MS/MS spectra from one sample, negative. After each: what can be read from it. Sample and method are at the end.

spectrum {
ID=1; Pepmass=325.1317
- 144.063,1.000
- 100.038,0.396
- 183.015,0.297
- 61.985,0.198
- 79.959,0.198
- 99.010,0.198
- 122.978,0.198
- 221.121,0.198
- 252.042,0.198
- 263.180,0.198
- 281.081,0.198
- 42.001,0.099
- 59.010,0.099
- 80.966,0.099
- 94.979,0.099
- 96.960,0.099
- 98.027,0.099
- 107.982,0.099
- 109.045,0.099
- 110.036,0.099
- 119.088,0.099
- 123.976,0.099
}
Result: Fragments with one fitting formula: 119.088 C9H11-, 99.010 C4H3O3-, 98.027 C4H4NO2-. tR 2.4 min.

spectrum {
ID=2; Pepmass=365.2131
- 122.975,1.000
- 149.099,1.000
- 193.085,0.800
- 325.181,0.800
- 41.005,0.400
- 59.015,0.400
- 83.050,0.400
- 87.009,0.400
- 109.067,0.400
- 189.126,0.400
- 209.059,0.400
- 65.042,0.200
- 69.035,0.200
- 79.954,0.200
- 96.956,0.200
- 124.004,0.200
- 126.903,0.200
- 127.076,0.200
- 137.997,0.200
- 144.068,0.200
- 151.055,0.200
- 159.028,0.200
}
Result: Fragments with one fitting formula: 87.009 C3H3O3-, 65.042 C5H5-, 59.015 C2H3O2-, 41.005 C2HO-. tR 2.4 min.

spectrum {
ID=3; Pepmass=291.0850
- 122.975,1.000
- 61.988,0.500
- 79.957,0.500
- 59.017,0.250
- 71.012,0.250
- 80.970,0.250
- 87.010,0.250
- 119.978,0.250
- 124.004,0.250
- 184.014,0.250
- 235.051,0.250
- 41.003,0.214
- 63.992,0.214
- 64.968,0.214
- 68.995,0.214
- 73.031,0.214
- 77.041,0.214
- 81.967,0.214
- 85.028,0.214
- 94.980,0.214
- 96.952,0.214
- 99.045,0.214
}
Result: Fragments with one fitting formula: 87.010 C3H3O3-, 73.031 C3H5O2-, 41.003 C2HO-. tR 2.4 min.

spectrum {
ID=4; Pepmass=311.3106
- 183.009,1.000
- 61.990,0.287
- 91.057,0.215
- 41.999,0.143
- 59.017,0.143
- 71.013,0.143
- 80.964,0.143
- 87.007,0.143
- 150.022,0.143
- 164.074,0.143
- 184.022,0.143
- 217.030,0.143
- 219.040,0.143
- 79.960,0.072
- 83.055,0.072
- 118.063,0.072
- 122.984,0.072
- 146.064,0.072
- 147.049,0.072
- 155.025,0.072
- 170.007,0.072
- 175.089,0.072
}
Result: Fragments with one fitting formula: 91.057 C7H7-, 71.013 C3H3O2-. The spectrum may be mixed. tR 2.4 min.

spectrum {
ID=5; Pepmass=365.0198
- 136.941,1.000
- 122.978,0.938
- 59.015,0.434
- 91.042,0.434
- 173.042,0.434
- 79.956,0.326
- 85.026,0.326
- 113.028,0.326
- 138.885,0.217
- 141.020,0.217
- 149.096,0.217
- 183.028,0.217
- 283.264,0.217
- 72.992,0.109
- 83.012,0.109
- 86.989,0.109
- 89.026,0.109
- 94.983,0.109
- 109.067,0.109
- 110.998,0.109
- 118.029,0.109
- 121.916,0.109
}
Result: Fragments with one fitting formula: 72.992 C2HO3-, 59.015 C2H3O2-. tR 2.5 min.

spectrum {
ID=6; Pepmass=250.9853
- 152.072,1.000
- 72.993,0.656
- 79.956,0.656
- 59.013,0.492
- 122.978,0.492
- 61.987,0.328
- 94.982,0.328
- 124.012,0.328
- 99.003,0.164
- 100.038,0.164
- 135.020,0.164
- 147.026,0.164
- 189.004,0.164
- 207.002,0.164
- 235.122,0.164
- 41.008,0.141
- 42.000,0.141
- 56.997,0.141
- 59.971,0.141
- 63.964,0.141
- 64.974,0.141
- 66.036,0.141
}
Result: Fragments with one fitting formula: 72.993 C2HO3-, 56.997 C2HO2-. tR 2.5 min.

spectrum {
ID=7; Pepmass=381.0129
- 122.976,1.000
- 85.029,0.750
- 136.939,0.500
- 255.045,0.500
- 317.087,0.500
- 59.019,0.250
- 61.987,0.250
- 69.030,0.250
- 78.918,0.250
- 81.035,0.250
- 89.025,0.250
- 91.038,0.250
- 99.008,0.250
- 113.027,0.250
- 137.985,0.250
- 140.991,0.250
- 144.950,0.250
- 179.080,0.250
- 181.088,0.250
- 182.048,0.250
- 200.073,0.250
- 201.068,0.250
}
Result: Fragments with one fitting formula: 113.027 C5H5O3-, 89.025 C3H5O3-. Commonly read as 113.027 (hexuronic acid or hexose fragment), 89.025 (lactate), though other structures fit. tR 2.5 min.

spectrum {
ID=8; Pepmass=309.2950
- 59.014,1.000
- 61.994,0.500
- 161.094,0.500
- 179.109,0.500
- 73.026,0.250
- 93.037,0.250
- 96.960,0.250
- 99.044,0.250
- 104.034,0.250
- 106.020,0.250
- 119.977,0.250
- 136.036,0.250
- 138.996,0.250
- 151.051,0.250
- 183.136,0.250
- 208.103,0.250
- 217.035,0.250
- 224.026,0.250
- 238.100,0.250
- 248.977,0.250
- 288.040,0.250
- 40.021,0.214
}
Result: Fragments with one fitting formula: 59.014 C2H3O2-, 40.021 C2H2N-. tR 2.5 min.

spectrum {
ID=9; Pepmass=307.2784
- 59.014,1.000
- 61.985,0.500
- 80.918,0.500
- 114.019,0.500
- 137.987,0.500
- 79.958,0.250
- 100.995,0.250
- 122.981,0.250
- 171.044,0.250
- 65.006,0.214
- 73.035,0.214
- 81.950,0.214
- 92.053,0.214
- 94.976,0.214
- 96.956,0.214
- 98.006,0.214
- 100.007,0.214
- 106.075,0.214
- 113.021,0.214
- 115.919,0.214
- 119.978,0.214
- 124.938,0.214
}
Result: Fragments with one fitting formula: 59.014 C2H3O2-. tR 2.5 min.

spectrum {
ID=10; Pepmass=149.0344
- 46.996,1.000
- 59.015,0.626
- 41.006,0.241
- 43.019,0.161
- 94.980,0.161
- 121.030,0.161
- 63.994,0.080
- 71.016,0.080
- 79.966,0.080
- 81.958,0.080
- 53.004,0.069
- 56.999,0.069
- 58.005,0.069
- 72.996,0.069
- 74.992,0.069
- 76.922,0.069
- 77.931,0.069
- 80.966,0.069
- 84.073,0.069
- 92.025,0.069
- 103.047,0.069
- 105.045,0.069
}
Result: Fragments with one fitting formula: 59.015 C2H3O2-, 56.999 C2HO2-, 43.019 C2H3O-. tR 2.5 min.

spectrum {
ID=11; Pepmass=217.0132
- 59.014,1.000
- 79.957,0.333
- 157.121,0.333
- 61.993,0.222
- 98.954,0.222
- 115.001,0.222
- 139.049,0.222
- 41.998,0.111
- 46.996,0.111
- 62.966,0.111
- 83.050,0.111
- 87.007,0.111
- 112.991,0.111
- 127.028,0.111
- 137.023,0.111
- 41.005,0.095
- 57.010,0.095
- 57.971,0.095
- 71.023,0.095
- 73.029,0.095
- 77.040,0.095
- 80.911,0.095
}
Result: Fragments with one fitting formula: 73.029 C3H5O2-, 59.014 C2H3O2-, 41.005 C2HO-. tR 2.5 min.

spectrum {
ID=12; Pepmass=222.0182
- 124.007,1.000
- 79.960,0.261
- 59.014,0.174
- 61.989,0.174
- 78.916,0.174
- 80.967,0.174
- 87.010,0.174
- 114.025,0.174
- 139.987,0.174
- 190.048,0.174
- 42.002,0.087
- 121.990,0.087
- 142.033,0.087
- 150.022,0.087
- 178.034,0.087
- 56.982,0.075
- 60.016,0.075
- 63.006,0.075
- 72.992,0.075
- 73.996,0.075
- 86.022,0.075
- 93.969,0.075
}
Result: Fragments with one fitting formula: 87.010 C3H3O3-, 72.992 C2HO3-, 59.014 C2H3O2-. Ranked ion formulas (unconfirmed): C5H8N3O5S- (58% of fragment height). tR 2.5 min.

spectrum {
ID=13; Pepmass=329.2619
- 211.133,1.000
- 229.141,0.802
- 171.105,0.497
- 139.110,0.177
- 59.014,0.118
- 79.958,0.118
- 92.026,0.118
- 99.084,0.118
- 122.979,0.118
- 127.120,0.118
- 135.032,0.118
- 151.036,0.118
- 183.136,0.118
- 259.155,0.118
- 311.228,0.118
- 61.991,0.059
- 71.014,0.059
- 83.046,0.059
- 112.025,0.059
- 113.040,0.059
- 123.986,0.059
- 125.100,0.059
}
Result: Fragments with one fitting formula: 71.014 C3H3O2-, 59.014 C2H3O2-. tR 2.5 min.

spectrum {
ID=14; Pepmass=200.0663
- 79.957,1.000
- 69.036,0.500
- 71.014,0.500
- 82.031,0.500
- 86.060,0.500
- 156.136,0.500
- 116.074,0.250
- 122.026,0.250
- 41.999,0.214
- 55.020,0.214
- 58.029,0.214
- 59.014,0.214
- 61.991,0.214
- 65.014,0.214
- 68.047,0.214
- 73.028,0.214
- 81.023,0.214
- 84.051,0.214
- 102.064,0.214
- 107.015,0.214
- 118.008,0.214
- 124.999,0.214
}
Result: Fragments with one fitting formula: 71.014 C3H3O2-, 59.014 C2H3O2-, 58.029 C2H4NO-. tR 2.5 min.

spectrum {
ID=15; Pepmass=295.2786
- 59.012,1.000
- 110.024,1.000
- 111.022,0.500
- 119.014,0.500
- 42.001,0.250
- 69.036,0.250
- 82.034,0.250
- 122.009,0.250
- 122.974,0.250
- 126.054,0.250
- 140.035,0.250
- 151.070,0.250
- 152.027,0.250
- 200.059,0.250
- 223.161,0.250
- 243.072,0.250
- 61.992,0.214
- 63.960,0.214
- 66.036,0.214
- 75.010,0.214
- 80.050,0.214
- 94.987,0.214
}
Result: Fragments with one fitting formula: 75.010 C2H3O3-, 66.036 C4H4N-. tR 2.5 min.

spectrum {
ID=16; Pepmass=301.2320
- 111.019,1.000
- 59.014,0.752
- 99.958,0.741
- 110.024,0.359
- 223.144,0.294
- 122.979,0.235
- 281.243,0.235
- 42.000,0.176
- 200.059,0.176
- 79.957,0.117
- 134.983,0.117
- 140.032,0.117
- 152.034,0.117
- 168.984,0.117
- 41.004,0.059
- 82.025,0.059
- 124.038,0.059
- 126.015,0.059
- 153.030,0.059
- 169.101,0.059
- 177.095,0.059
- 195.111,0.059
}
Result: Fragments with one fitting formula: 59.014 C2H3O2-, 41.004 C2HO-. tR 2.6 min.

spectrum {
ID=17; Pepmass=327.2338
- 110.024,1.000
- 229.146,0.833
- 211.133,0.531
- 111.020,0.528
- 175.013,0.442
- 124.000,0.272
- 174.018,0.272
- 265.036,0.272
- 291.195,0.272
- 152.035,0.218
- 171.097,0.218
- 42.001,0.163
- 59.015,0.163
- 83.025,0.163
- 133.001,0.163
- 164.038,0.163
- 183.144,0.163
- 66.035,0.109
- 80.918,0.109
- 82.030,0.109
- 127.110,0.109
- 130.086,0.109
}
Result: Fragments with one fitting formula: 83.025 C3H3N2O-, 59.015 C2H3O2-. tR 2.6 min.

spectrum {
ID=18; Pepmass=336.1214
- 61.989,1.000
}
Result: Ranked ion formulas (unconfirmed): C12H22N3O6S- (93% of fragment height). tR 2.6 min.

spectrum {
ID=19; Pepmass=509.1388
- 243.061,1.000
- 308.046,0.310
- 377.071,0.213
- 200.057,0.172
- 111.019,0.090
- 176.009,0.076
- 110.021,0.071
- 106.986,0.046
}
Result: Ranked ion formulas (unconfirmed): C22H25N2O12- (100% of fragment height). tR 2.6 min.

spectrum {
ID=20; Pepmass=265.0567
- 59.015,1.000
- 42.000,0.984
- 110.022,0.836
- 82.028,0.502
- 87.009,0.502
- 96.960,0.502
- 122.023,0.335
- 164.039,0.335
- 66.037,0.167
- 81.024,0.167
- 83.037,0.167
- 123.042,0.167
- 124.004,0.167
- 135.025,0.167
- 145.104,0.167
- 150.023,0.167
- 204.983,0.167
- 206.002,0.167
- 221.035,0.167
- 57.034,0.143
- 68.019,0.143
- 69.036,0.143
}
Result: Fragments with one fitting formula: 145.104 C11H13-, 87.009 C3H3O3-, 59.015 C2H3O2-, 57.034 C3H5O-. Ranked ion formulas (unconfirmed): C10H9N4O5- (66% of fragment height). tR 2.6 min.

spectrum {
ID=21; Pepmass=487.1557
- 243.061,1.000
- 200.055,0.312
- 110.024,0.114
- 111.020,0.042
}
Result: Ranked ion formulas (unconfirmed): C20H27N2O12- (100% of fragment height). tR 2.6 min.

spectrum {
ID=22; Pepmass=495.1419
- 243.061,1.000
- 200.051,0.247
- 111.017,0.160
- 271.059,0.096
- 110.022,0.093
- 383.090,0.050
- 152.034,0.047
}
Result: Ranked ion formulas (unconfirmed): C22H27N2O9S- (97% of fragment height). tR 2.6 min.

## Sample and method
Source: Haliotis discus hannai
MS platform: ABI Sciex 5600 TripleTOF
Preparation in this study: Hepatopancreas of three pooled abalones ground in liquid nitrogen, extracted with methanol:acetonitrile:water 2:2:1, dried and reconstituted; HILIC UHPLC (BEH Amide) on TripleTOF 6600, positive and negative mode.
Method: negative ion mode, HILIC
Acclimation: 30 °C for 62 days
Treatment: 31 °C acute heat for 3 hours
Material: hepatopancreas
This injection: heat exposure: group H exposure to 31°C for 3hours
Data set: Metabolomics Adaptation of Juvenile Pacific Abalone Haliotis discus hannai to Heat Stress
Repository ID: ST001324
